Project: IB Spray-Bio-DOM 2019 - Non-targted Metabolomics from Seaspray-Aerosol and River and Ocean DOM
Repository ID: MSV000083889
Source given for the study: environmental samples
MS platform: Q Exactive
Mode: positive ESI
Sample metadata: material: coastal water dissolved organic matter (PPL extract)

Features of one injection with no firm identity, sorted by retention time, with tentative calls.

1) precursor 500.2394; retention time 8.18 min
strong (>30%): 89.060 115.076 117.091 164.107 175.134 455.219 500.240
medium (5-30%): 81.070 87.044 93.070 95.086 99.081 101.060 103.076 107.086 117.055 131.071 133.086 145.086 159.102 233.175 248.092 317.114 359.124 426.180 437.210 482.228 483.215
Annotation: Tentative composition C26H34N3O7+. Estimated probability 0.84.
Peaks: m/z 81.070 C6H9+; m/z 87.044 C4H7O2+; m/z 93.070 C7H9+; m/z 95.086 C7H11+; m/z 99.081 C6H11O+; m/z 101.060 C5H9O2+; m/z 103.076 C5H11O2+; m/z 107.086 C8H11+; m/z 115.076 C6H11O2+; m/z 117.055 C5H9O3+; m/z 117.091 C6H13O2+; m/z 131.071 C6H11O3+; m/z 145.086 C7H13O3+; m/z 159.102 C8H15O3+; m/z 164.107 C10H14NO+; m/z 175.134 C9H19O3+; m/z 233.175 C12H25O4+; m/z 248.092 C13H14NO4+; m/z 317.114 C16H17N2O5+; m/z 359.124 C18H19N2O6+; m/z 426.180 C23H26N2O6+•; m/z 455.219 C25H31N2O6+ (CH3NO lost); m/z 482.228 C26H32N3O6+ (H2O lost); m/z 483.215 C26H31N2O7+ (NH3 lost); m/z 500.240 C26H34N3O7+ (precursor)

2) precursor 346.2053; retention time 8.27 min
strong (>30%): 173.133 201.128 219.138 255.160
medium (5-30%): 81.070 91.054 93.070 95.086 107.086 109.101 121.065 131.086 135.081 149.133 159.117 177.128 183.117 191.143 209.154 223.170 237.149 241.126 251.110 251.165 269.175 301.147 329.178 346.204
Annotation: Tentative composition C17H32NO4S+. This scan alone may not settle the call. Estimated probability 0.83.
Peaks: m/z 81.070 C6H9+; m/z 91.054 C7H7+; m/z 93.070 C7H9+; m/z 95.086 C7H11+; m/z 107.086 C8H11+; m/z 109.101 C8H13+; m/z 121.065 C8H9O+; m/z 131.086 C10H11+; m/z 135.081 C9H11O+; m/z 149.133 C11H17+; m/z 159.117 C12H15+; m/z 173.133 C13H17+; m/z 177.128 C12H17O+; m/z 183.117 C14H15+; m/z 191.143 C13H19O+; m/z 201.128 C14H17O+; m/z 209.154 C13H21O2+; m/z 219.138 C14H19O2+; m/z 223.170 C14H23O2+; m/z 237.149 C14H21O3+; m/z 241.126 C13H21O2S+; m/z 251.110 C14H19O2S+ (C3H13NO2 lost); m/z 251.165 C15H23O3+ (C2H9NOS lost); m/z 255.160 C14H23O4+ (C3H9NS lost); m/z 269.175 C15H25O4+ (C2H7NS lost); m/z 301.147 C15H25O4S+ (C2H7N lost); m/z 329.178 C17H29O4S+ (NH3 lost); m/z 346.204 C17H32NO4S+ (precursor)

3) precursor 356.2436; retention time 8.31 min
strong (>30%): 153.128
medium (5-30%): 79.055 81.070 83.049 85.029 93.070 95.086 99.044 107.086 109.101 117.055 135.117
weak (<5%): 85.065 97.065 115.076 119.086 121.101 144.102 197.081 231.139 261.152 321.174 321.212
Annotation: Ranked ion formulas (unconfirmed): C19H34NO5+ (score 0.82, explains 88%). If C19H34NO5+: assigned ions: 153.128 C10H17O+, 144.102 C7H14NO2+, 135.117 C10H15+, 117.055 C5H9O3+, 109.101 C8H13+, 107.086 C8H11+, 99.044 C5H7O2+, 97.065 C6H9O+, 95.086 C7H11+, 93.070 C7H9+, 85.029 C4H5O2+, 83.049 C5H7O+, 81.070 C6H9+, 79.055 C6H7+. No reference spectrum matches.

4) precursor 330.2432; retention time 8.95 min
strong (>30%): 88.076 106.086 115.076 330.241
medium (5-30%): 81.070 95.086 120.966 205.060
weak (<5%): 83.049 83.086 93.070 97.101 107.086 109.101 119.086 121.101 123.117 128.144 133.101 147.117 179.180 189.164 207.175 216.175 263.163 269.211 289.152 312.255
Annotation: Ranked ion formulas (unconfirmed): C21H32NO2+ (score 0.51, explains 78%). If right, neutral C21H31NO2, [M+H]+. If C21H32NO2+: assigned ions: 216.175 C15H22N+, 207.175 C14H23O+, 189.164 C14H21+, 179.180 C13H23+, 128.144 C8H18N+, 123.117 C9H15+, 119.086 C9H11+, 115.076 C6H11O2+, 109.101 C8H13+, 107.086 C8H11+, 106.086 C4H12NO2+, 97.101 C7H13+, 95.086 C7H11+, 93.070 C7H9+, 88.076 C4H10NO+, 83.086 C6H11+, 81.070 C6H9+. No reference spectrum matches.

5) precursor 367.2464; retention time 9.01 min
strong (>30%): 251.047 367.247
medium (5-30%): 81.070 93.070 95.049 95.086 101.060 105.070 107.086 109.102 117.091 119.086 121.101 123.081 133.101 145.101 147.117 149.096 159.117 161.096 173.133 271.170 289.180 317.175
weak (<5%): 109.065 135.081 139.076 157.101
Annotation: Ion formula C19H36NaO5+; adduct and structure open. Likely class: Fatty Acyls. Another ion of the same compound would help confirm this. Estimated probability 0.98.
Peaks: m/z 81.070 C6H9+; m/z 93.070 C7H9+; m/z 95.049 C6H7O+; m/z 95.086 C7H11+; m/z 101.060 C5H9O2+; m/z 105.070 C8H9+; m/z 107.086 C8H11+; m/z 109.065 C7H9O+; m/z 109.102 C8H13+; m/z 117.091 C6H13O2+; m/z 119.086 C9H11+; m/z 121.101 C9H13+; m/z 123.081 C8H11O+; m/z 135.081 C9H11O+; m/z 139.076 C8H11O2+; m/z 145.101 C11H13+; m/z 147.117 C11H15+; m/z 149.096 C10H13O+; m/z 157.101 C12H13+; m/z 159.117 C12H15+; m/z 161.096 C11H13O+; m/z 173.133 C13H17+; m/z 367.247 C19H36NaO5+ (precursor)

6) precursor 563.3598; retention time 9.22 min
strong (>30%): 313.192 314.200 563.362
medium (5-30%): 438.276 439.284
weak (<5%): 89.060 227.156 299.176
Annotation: Ranked ion formulas (unconfirmed): C33H47N4O4+ (score 0.09, explains 90%). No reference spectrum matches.

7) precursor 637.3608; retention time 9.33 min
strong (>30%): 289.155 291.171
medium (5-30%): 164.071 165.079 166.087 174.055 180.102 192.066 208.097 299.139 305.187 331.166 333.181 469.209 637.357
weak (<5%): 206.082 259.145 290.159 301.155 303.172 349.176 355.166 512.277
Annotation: Ion C35H49N4O7+, likely [M+H]+ of C35H48N4O7; structure open. Likely class: Tetrapyrroles and derivatives. Estimated probability 0.89.
Peaks: m/z 164.071 C9H10NO2+; m/z 166.087 C9H12NO2+; m/z 174.055 C10H8NO2+; m/z 180.102 C10H14NO2+; m/z 192.066 C10H10NO3+; m/z 208.097 C11H14NO3+; m/z 289.155 C16H21N2O3+; m/z 291.171 C16H23N2O3+; m/z 299.139 C17H19N2O3+; m/z 301.155 C17H21N2O3+; m/z 305.187 C17H25N2O3+; m/z 331.166 C18H23N2O4+; m/z 333.181 C18H25N2O4+; m/z 469.209 C24H29N4O6+; m/z 512.277 C28H38N3O6+; m/z 637.357 C35H49N4O7+ (precursor)

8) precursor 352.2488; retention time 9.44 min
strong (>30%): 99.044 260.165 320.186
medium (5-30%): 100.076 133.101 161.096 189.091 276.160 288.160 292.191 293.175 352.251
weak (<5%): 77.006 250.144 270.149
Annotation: Ion C20H34NO4+, likely [M+H]+ of C20H33NO4; structure open. Estimated probability 0.73.
Peaks: m/z 99.044 C5H7O2+; m/z 100.076 C5H10NO+; m/z 161.096 C11H13O+; m/z 189.091 C12H13O2+; m/z 292.191 C17H26NO3+ (C3H8O lost); m/z 293.175 C17H25O4+ (C3H9N lost); m/z 352.251 C20H34NO4+ (precursor)

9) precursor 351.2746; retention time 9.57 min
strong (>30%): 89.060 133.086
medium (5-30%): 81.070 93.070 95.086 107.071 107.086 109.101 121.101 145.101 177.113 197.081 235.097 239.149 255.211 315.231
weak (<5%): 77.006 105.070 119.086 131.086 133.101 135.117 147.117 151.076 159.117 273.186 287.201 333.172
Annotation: Tentative composition C18H39O6+. Another ion of the same compound would help confirm this. Estimated probability 0.67.
Peaks: m/z 81.070 C6H9+; m/z 89.060 C4H9O2+; m/z 93.070 C7H9+; m/z 95.086 C7H11+; m/z 107.071 C4H11O3+; m/z 107.086 C8H11+; m/z 109.101 C8H13+; m/z 119.086 C9H11+; m/z 121.101 C9H13+; m/z 145.101 C11H13+; m/z 147.117 C11H15+; m/z 151.076 C9H11O2+; m/z 159.117 C12H15+; m/z 177.113 C8H17O4+; m/z 239.149 C10H23O6+

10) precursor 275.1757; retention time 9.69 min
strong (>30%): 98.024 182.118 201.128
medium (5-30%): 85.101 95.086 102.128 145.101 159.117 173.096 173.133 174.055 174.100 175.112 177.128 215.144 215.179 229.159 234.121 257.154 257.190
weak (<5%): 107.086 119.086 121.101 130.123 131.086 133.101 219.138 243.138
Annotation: Ion C16H23N2O2+, likely [M+H]+ of C16H22N2O2; structure open. Estimated probability 0.76.
Candidates for C16H22N2O2 [M+H]+, with the chance of each: N'-(3,3-dimethylbutan-2-yl)-N-phenylbut-2-enediamide, CC(NC(=O)C=CC(=O)Nc1ccccc1)C(C)(C)C, p=0.10; something else, p=0.90
Peaks: m/z 85.101 C6H13+; m/z 95.086 C7H11+; m/z 98.024 C4H4NO2+; m/z 102.128 C6H16N+; m/z 119.086 C9H11+; m/z 145.101 C11H13+; m/z 159.117 C12H15+; m/z 173.096 C12H13O+; m/z 173.133 C13H17+; m/z 174.055 C10H8NO2+; m/z 175.112 C12H15O+; m/z 177.128 C12H17O+ (C4H6N2O lost); m/z 182.118 C10H16NO2+ (C6H7N lost); m/z 201.128 C14H17O+ (C2H6N2O lost); m/z 215.144 C15H19O+ (CH4N2O lost); m/z 219.138 C14H19O2+ (C2H4N2 lost)

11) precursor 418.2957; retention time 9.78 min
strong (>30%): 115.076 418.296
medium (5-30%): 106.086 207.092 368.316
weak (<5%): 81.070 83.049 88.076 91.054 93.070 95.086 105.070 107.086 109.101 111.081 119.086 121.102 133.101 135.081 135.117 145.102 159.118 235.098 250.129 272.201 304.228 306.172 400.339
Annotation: Tentative composition C25H40NO4+. Estimated probability 0.73.
Peaks: m/z 81.070 C6H9+; m/z 83.049 C5H7O+; m/z 88.076 C4H10NO+; m/z 91.054 C7H7+; m/z 93.070 C7H9+; m/z 95.086 C7H11+; m/z 105.070 C8H9+; m/z 106.086 C4H12NO2+; m/z 107.086 C8H11+; m/z 109.101 C8H13+; m/z 111.081 C7H11O+; m/z 115.076 C6H11O2+; m/z 119.086 C9H11+; m/z 121.102 C9H13+; m/z 135.081 C9H11O+; m/z 135.117 C10H15+; m/z 145.102 C11H13+; m/z 159.118 C12H15+; m/z 235.098 C13H15O4+; m/z 272.201 C18H26NO+; m/z 304.228 C19H30NO2+; m/z 418.296 C25H40NO4+ (precursor)

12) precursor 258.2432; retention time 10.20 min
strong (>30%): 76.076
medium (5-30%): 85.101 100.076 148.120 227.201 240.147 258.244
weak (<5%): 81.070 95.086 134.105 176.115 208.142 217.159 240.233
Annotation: Ion C15H32NO2+, likely [M+H]+ of C15H31NO2; structure open. Likely class: Fatty Acyls. Estimated probability 0.91.
Candidates for C15H31NO2 [M+H]+, with the chance of each: Lauric isopropanolamide, CCCCCCCCCCCC(=O)NCC(C)O, p=0.30; something else, p=0.70
Peaks: m/z 76.076 C3H10NO+; m/z 85.101 C6H13+; m/z 95.086 C7H11+; m/z 100.076 C5H10NO+; m/z 227.201 C14H27O2+ (CH5N lost); m/z 240.233 C15H30NO+ (H2O lost); m/z 258.244 C15H32NO2+ (precursor)

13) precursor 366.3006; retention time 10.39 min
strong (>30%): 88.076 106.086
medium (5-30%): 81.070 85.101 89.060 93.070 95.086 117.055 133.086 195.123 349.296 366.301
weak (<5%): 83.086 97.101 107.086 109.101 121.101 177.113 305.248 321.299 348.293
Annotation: Tentatively the lipid FA 18:3 amide of diethanolamine (C22H39NO3, [M+H]+). Estimated probability 0.60.
Peaks: m/z 81.070 C6H9+; m/z 85.101 C6H13+; m/z 88.076 C4H10NO+; m/z 93.070 C7H9+; m/z 95.086 C7H11+; m/z 106.086 C4H12NO2+; m/z 107.086 C8H11+; m/z 117.055 C5H9O3+; m/z 121.101 C9H13+; m/z 305.248 C20H33O2+ (C2H7NO lost); m/z 366.301 C22H40NO3+ (precursor)

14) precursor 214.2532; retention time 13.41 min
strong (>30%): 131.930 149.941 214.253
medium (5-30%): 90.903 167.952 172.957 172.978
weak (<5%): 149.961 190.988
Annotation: Tentative composition C14H32N+. Much of the strong signal is not assigned to this ion.

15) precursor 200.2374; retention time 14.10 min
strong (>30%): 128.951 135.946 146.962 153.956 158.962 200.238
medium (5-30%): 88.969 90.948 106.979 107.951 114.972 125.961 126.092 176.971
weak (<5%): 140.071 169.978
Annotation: Tentative composition C13H30N+. This spectrum alone may not be enough to confirm it. Much of the strong signal is not assigned to this ion.
